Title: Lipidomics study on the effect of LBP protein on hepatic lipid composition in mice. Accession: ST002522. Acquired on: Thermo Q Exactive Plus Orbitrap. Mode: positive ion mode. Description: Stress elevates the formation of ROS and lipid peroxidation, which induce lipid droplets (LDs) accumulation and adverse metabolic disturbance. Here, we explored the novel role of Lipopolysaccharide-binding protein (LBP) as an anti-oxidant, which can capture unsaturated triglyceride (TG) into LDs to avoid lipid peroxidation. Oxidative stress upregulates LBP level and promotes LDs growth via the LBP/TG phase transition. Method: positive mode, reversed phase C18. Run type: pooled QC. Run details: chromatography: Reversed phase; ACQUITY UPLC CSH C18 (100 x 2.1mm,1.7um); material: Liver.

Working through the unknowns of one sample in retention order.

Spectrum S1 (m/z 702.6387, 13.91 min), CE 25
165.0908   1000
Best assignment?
Ranked ion formulas (unconfirmed): C45H84NO4+ (score 0.86, explains 75%). The first would be C45H80O4 as [M+NH4]+.

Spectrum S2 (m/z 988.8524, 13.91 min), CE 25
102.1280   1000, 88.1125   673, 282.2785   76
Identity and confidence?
Fragments with one fitting formula: 102.1280 C6H16N+, 88.1125 C5H14N+.

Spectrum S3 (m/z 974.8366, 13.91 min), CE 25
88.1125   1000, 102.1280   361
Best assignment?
Fragments with one fitting formula: 102.1280 C6H16N+, 88.1125 C5H14N+.

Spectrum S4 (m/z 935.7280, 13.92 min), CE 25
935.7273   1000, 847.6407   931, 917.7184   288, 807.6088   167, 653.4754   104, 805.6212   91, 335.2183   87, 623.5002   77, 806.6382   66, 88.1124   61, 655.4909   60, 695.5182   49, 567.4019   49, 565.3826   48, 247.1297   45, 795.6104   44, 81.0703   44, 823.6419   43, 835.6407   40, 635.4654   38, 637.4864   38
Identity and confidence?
Losses from the precursor: H2O to 917.7184. Fragments with one fitting formula: 88.1124 C5H14N+.

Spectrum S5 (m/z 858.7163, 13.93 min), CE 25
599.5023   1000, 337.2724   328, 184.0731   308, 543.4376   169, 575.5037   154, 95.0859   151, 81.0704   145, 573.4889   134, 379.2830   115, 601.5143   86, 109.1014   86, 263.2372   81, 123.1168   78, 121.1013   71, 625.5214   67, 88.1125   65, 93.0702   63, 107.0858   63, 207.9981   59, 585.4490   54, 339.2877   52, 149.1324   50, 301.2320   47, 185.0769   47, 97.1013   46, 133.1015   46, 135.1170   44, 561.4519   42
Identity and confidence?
Fragments with one fitting formula: 123.1168 C9H15+, 121.1013 C9H13+, 109.1014 C8H13+, 107.0858 C8H11+, 95.0859 C7H11+, 93.0702 C7H9+, 88.1125 C5H14N+, 81.0704 C6H9+.

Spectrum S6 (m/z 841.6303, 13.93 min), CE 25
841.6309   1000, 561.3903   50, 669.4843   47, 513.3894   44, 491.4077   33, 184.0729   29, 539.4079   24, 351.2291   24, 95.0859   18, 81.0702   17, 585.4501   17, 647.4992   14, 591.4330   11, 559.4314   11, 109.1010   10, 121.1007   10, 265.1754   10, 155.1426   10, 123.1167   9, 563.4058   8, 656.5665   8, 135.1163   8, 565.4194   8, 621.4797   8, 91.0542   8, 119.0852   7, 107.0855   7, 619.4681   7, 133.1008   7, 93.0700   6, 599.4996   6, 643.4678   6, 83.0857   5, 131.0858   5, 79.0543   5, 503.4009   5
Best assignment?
Fragments with one fitting formula: 133.1008 C10H13+, 131.0858 C10H11+, 123.1167 C9H15+, 119.0852 C9H11+, 109.1010 C8H13+, 107.0855 C8H11+, 95.0859 C7H11+, 93.0700 C7H9+, 91.0542 C7H7+, 83.0857 C6H11+, 81.0702 C6H9+, 79.0543 C6H7+.

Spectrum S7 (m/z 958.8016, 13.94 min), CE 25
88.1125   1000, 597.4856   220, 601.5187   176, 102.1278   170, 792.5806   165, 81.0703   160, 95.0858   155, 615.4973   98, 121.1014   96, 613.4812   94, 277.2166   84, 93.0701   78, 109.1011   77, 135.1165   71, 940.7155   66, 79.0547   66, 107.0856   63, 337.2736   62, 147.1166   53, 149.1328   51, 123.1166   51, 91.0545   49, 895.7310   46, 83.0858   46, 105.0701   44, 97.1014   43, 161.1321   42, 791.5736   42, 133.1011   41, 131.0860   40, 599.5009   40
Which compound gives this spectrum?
Fragments with one fitting formula: 149.1328 C11H17+, 147.1166 C11H15+, 135.1165 C10H15+, 123.1166 C9H15+, 121.1014 C9H13+, 109.1011 C8H13+, 107.0856 C8H11+, 102.1278 C6H16N+, 95.0858 C7H11+, 93.0701 C7H9+, 88.1125 C5H14N+, 81.0703 C6H9+, 79.0547 C6H7+.

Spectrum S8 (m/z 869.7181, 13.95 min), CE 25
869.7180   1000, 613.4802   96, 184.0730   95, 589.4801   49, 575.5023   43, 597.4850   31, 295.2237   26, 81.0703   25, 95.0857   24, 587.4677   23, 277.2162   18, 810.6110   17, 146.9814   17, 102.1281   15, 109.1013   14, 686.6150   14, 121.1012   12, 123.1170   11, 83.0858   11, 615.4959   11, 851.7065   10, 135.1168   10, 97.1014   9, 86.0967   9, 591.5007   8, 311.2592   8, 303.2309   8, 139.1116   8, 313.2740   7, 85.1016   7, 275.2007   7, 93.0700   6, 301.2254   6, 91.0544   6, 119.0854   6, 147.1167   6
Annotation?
Fragments with one fitting formula: 147.1167 C11H15+, 135.1168 C10H15+, 123.1170 C9H15+, 121.1012 C9H13+, 119.0854 C9H11+, 109.1013 C8H13+, 102.1281 C6H16N+, 97.1014 C7H13+, 95.0857 C7H11+, 93.0700 C7H9+, 91.0544 C7H7+, 86.0967 C5H12N+, 85.1016 C6H13+, 83.0858 C6H11+, 81.0703 C6H9+.

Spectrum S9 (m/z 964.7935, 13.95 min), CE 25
825.7632   1000, 140.1432   774 C9H18N+, 95.0859   122 C7H11+, 81.0704   122 C6H9+, 102.1281   121 C6H16N+, 313.2734   116 C19H37O3+, 601.5176   89 C37H70NaO4+, 91.0546   86 C7H7+, 109.1014   84 C8H13+, 93.0704   82 C7H9+, 121.1014   82 C9H13+, 851.7750   81, 575.5049   81, 133.1010   75 C10H13+, 119.0855   72 C9H11+, 79.0548   68 C6H7+, 131.0856   61 C10H11+, 117.0701   59 C9H9+, 597.4872   57, 83.0860   56 C6H11+, 107.0858   54 C8H11+, 145.1012   53 C11H13+, 159.1163   53 C12H15+, 105.0702   49 C8H9+, 135.1166   46 C10H15+, 147.1173   44 C11H15+, 201.1647   44 C15H21+, 123.1171   44 C9H15+, 171.1174   41 C13H15+
Identity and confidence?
Tentative composition C59H107NNaO7+. Another ion of the same compound would help confirm this. Estimated probability 0.69.

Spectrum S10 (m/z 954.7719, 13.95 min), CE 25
575.5029   1000 C37H67O4+, 95.0859   913 C7H11+, 88.1125   897, 81.0704   836 C6H9+, 601.5196   645 C39H69O4+, 109.1012   511 C8H13+, 577.5157   498, 121.1012   449 C9H13+, 93.0703   407 C7H9+, 91.0545   402 C7H7+, 102.1277   386, 313.2736   359 C19H37O3+, 79.0548   358 C6H7+, 119.0858   356 C9H11+, 623.5029   330 C41H67O4+, 131.0850   319 C10H11+, 117.0699   301 C9H9+, 107.0854   296 C8H11+, 83.0860   293 C6H11+, 135.1170   278 C10H15+, 145.1015   271 C11H13+, 123.1169   271 C9H15+, 105.0701   258 C8H9+, 337.2729   242, 133.1007   235 C10H13+, 97.1012   231 C7H13+, 129.0694   220 C10H9+, 159.1164   200 C12H15+, 149.1321   199 C11H17+, 161.1321   198 C12H17+, 647.4981   192, 157.1008   187 C12H13+, 85.1013   186 C6H13+, 171.1163   179 C13H15+, 147.1162   177 C11H15+, 903.7371   177 C58H97NO6+•
Which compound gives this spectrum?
Tentative composition C59H104NO8+. Estimated probability 0.82.

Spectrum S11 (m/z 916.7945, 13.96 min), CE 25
575.5022   1000 C37H67O4+, 597.4869   982, 261.2206   940, 573.4865   743 C37H65O4+, 95.0859   647 C7H11+, 81.0704   639 C6H9+, 102.1280   609, 599.5023   538 C39H67O4+, 853.7281   474 C55H97O6+ (C2H9NO lost), 601.5126   410, 109.1014   397 C8H13+, 881.7479   389, 121.1014   320 C9H13+, 603.5294   310, 243.2095   307, 600.5053   298, 337.2738   277 C21H37O3+, 163.1479   263 C12H19+, 317.2446   259, 83.0861   258 C6H11+, 135.1171   258 C10H15+, 93.0704   239 C7H9+, 149.1324   224 C11H17+, 123.1164   223 C9H15+, 313.2727   204, 88.1124   199, 107.0858   199 C8H11+, 97.1012   198 C7H13+, 617.5146   193 C39H69O5+, 571.4713   188 C37H63O4+, 145.1011   175 C11H13+, 598.4910   170, 263.2357   167, 79.0546   164 C6H7+, 161.1321   161 C12H17+, 133.1013   160 C10H13+
What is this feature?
Tentative composition C57H106NO7+. Class: Glycerolipids. Estimated probability 0.87.

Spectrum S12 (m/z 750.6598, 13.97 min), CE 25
88.1125   1000, 102.1279   80, 95.0857   47 C7H11+
What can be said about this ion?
Tentative composition C46H88NO6+. Class: Glycerolipids. Estimated probability 0.85.

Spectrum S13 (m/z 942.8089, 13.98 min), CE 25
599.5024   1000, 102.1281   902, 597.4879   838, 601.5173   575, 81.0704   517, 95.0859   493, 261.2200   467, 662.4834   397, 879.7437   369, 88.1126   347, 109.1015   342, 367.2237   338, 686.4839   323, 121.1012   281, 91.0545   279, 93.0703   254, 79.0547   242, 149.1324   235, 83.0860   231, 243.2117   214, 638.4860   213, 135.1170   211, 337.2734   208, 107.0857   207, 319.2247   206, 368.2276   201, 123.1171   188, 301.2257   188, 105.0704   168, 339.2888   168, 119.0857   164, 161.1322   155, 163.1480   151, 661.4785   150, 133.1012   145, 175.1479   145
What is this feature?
Fragments with one fitting formula: 163.1480 C12H19+, 161.1322 C12H17+, 149.1324 C11H17+, 135.1170 C10H15+, 133.1012 C10H13+, 123.1171 C9H15+, 121.1012 C9H13+, 119.0857 C9H11+, 109.1015 C8H13+, 107.0857 C8H11+, 105.0704 C8H9+, 102.1281 C6H16N+, 95.0859 C7H11+, 93.0703 C7H9+, 91.0545 C7H7+, 88.1126 C5H14N+, 83.0860 C6H11+, 81.0704 C6H9+, 79.0547 C6H7+.

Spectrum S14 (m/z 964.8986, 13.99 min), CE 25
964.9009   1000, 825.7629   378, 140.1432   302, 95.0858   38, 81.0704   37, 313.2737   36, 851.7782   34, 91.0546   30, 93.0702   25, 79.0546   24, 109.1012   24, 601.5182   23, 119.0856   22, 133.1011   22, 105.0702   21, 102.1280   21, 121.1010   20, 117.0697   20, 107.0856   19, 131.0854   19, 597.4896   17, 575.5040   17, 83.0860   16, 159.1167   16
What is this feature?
Fragments with one fitting formula: 140.1432 C9H18N+, 133.1011 C10H13+, 121.1010 C9H13+, 119.0856 C9H11+, 117.0697 C9H9+, 109.1012 C8H13+, 105.0702 C8H9+, 102.1280 C6H16N+, 95.0858 C7H11+, 93.0702 C7H9+, 91.0546 C7H7+, 81.0704 C6H9+, 79.0546 C6H7+. The spectrum may be mixed.

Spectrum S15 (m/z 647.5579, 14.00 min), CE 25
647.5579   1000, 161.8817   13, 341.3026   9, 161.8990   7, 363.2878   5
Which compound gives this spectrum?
Ion formula C39H76NaO5+; adduct and structure open. Another ion of the same compound would help confirm this.

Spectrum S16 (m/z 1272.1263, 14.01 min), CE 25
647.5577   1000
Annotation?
Tentative composition C78H152NaO10+. Some main peaks are unassigned, so the spectrum may be mixed.
